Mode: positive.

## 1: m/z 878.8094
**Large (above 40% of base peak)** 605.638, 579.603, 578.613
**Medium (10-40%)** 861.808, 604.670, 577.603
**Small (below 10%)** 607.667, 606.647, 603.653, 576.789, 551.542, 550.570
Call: Tentative composition C55H106NO6+. The selected precursor is its M+2 isotope peak. Observed at 28.2 min.

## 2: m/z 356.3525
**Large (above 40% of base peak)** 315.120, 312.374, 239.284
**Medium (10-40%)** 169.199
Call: Composition C22H46NO2+; not identified further. Much of the strong signal is not assigned to this ion. Observed at 28.2 min.

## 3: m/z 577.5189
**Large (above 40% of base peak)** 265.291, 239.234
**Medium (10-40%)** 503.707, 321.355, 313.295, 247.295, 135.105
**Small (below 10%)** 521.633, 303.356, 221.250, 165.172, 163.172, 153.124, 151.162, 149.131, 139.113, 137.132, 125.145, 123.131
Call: Tentative composition C37H69O4+. Much of the strong signal is not assigned to this ion. Observed at 28.3 min.

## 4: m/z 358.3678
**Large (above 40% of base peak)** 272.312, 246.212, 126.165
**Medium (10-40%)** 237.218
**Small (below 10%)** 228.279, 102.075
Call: Tentative composition C22H48NO2+. Observed at 28.3 min.

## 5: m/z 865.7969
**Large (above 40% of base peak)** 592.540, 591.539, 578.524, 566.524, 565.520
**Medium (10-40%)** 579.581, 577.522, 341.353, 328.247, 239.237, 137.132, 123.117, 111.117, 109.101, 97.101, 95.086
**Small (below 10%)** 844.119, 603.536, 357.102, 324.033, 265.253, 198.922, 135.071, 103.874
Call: Tentative composition C53H105N2O6+. This scan alone may not settle the call. Observed at 28.3 min.

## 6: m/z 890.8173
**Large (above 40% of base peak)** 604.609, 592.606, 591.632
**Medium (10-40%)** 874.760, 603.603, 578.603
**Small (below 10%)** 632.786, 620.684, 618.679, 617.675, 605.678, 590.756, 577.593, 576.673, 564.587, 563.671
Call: Tentative composition C56H108NO6+. Observed at 28.4 min.

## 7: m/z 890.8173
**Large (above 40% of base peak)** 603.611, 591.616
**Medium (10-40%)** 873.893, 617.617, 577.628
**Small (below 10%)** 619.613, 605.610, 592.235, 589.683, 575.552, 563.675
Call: Composition C56H108NO6+; not identified further. This scan alone may not settle the call. Observed at 28.4 min.

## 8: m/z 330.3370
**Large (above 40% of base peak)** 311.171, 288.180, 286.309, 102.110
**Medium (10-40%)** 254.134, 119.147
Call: Composition C20H44NO2+; not identified further. Much of the strong signal is not assigned to this ion. Observed at 28.4 min.

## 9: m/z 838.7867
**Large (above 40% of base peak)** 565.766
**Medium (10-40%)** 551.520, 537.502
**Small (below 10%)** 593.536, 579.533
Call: Tentative composition C52H104NO6+. Observed at 28.4 min.

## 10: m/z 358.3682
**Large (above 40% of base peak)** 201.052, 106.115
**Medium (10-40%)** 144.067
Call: Composition C22H48NO2+; not identified further. Observed at 28.4 min.

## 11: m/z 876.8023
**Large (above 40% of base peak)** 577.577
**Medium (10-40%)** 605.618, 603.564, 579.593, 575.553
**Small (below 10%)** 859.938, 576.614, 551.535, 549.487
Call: Composition C55H106NO6+; not identified further. This scan alone may not settle the call. Observed at 28.4 min.

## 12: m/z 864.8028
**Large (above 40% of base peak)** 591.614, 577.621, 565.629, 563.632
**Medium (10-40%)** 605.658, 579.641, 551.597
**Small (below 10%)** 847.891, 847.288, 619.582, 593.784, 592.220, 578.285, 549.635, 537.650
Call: Composition C54H106NO6+; not identified further. This scan alone may not settle the call. Observed at 28.5 min.

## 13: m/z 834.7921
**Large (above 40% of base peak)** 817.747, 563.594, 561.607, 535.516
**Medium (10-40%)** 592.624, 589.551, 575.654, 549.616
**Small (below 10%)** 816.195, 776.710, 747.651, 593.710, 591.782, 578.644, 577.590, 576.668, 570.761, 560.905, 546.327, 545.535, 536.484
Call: Tentative composition C53H104NO5+. Observed at 28.5 min.

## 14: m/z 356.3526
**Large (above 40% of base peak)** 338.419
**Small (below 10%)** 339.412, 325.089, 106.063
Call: Composition C22H46NO2+; not identified further. Much of the strong signal is not assigned to this ion. Observed at 28.5 min.

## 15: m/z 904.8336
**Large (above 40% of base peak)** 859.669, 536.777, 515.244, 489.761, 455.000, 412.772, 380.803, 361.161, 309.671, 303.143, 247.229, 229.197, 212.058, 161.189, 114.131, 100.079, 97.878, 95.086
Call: Tentative composition C57H110NO6+. Observed at 28.6 min.

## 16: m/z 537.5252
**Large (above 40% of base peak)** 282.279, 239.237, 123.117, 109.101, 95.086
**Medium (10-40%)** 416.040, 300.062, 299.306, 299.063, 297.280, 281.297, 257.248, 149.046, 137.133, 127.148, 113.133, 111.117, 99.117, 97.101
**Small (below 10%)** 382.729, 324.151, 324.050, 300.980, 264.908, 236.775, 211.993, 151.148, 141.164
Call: Small ions: 151.148 C11H19+, 141.164 C10H21+, 137.133 C10H17+, 127.148 C9H19+, 123.117 C9H15+, 113.133 C8H17+, 111.117 C8H15+, 109.101 C8H13+, 99.117 C7H15+, 97.101 C7H13+, 95.086 C7H11+. Observed at 28.6 min.

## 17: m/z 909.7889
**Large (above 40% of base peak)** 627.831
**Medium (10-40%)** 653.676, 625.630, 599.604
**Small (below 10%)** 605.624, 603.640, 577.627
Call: Composition C57H106NaO6+; not identified further. This scan alone may not settle the call. Observed at 28.6 min.

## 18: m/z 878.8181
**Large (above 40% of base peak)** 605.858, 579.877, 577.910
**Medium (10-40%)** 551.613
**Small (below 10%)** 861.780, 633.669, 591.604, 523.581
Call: Tentative composition C55H108NO6+. This scan alone may not settle the call. Much of the strong signal is not assigned to this ion. Observed at 28.6 min.

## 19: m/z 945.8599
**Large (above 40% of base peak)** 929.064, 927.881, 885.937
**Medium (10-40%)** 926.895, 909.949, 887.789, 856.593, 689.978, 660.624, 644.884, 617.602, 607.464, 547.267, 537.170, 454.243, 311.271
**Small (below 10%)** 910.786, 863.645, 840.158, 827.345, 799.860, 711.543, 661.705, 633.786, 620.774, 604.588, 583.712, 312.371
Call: Tentative composition C59H113N2O6+. This ion alone may not settle the call. Much of the strong signal is not assigned to this ion. Observed at 28.6 min.

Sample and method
Species: Homo sapiens
Acquired on: LTQ Orbitrap Velos
Study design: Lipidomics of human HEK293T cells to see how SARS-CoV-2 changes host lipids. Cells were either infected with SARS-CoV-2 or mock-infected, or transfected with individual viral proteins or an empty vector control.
Treatment: empty vector control (PLVX)
Time: 48 h
Material: cells
Strain: HEK293T
Project: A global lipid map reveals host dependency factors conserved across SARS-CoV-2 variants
